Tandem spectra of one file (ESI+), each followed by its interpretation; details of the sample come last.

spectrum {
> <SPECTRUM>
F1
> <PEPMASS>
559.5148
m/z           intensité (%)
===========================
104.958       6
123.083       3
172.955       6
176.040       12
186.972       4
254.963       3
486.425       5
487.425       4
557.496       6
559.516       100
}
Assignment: Reads as inorganic or metal-containing ion. This scan alone may not settle the call. Eluted at 8.1 min.

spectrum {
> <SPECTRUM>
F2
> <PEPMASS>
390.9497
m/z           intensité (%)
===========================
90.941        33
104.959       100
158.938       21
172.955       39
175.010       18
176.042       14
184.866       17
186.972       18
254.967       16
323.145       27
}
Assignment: Reads as inorganic or metal-containing ion. Eluted at 7.8 min.

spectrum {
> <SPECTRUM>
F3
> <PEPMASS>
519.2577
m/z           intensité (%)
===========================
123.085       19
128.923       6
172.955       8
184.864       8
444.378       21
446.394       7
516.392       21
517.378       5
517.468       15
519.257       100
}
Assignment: Ion formula probably C27H34F3N4O3+. This scan alone may not settle the call. Eluted at 6.3 min.

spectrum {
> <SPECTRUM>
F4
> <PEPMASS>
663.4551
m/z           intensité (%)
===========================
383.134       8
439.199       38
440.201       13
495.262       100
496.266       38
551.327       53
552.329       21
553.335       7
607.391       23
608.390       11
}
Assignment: Ion formula probably C42H64O4P+. This spectrum alone may not be enough to confirm it. Eluted at 8.4 min.

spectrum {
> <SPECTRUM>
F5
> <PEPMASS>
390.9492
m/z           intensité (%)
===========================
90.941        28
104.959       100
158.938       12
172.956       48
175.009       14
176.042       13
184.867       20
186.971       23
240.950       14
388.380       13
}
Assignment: Reads as inorganic or metal-containing ion. Eluted at 7.2 min.

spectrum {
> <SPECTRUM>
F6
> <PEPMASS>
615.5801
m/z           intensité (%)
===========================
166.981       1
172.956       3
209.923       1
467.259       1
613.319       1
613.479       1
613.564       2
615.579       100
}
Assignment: Reads as inorganic or metal-containing ion. Eluted at 8.8 min.

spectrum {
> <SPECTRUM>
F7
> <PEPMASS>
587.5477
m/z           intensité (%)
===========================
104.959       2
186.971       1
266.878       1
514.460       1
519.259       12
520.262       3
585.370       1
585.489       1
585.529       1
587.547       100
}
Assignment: Reads as inorganic or metal-containing ion. This scan alone may not settle the call. Eluted at 7.1 min.

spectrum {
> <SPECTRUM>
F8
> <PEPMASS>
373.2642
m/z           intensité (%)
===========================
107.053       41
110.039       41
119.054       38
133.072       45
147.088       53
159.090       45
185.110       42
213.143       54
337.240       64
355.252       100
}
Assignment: Neutral losses: H2O to 355.252. Eluted at 4.7 min.

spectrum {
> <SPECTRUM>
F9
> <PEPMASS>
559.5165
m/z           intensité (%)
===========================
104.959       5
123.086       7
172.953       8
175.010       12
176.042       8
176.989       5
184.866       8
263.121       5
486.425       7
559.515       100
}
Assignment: Reads as inorganic or metal-containing ion. This scan alone may not settle the call. Eluted at 7.8 min.

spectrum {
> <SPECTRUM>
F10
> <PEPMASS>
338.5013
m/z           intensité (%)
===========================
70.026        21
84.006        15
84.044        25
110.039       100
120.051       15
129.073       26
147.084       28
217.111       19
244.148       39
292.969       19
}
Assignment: Small ions: 84.044 C4H6NO+. Eluted at 5.0 min.

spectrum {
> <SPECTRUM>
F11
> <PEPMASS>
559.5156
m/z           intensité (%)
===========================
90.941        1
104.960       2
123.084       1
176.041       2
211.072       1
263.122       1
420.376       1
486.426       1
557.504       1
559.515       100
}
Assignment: Reads as inorganic or metal-containing ion. This scan alone may not settle the call. Eluted at 8.5 min.

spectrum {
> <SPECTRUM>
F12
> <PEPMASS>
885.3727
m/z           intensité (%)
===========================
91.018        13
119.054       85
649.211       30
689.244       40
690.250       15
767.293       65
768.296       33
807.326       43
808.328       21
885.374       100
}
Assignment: Ion formula probably C42H61O20+. This ion alone may not settle the call. Eluted at 6.6 min.
Fragment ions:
  885.374 precursor
  807.326 C36H55O20+
  768.296 C40H48O15+•
  690.250 C34H42O15+•
  649.211 C31H37O15+

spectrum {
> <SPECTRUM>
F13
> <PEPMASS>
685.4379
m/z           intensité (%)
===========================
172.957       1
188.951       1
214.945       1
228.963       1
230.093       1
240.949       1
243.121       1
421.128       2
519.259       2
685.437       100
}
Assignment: Ion formula probably C42H63NaO4P+. This ion alone may not settle the call. Eluted at 6.8 min.

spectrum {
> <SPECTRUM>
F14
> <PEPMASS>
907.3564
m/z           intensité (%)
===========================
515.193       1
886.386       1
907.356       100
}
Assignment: Ion formula probably C42H60NaO20+. This scan alone may not settle the call. Eluted at 6.6 min.

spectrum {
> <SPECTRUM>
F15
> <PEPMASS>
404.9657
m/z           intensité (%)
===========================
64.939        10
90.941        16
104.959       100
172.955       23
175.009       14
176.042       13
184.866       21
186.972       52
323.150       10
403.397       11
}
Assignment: Reads as inorganic or metal-containing ion. Eluted at 7.7 min.

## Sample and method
Source: Paenibacillus
Mass spectrometer: impact HD
Preparation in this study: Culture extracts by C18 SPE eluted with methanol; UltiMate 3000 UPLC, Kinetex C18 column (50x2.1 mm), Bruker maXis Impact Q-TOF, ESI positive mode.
Time: 48 h
Medium: BHI
Treatment: coffee extract
Material: bacterial culture extract
Study: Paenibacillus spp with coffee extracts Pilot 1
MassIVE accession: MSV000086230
